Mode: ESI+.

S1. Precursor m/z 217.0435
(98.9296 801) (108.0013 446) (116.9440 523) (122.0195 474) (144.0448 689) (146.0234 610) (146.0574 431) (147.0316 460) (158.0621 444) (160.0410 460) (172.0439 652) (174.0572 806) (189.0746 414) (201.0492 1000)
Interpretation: Reads as inorganic or metal-containing ion. A better scan would help confirm this. RT 131 s.

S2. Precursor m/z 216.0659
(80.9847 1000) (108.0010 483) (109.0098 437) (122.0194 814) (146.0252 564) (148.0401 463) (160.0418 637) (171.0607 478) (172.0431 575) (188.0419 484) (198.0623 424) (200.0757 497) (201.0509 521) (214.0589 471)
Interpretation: Tentative composition C12H10NO3+. Much of the strong signal is not assigned to this ion. RT 144 s.

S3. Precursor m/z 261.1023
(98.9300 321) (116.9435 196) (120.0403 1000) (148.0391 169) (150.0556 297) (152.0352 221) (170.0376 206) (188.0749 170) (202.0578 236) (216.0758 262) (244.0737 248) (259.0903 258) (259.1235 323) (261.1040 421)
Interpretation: Neutral losses: NH3 to 244.0737, C3H9NO2 to 170.0376. RT 148 s.

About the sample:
MS platform: impact HD
Run type: medium control
Extract: 50% methanol in water
Material: ground coffee culture extract
Time: day 4
Title: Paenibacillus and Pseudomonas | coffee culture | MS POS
Keywords: Coffee, Microbial culture
Accession: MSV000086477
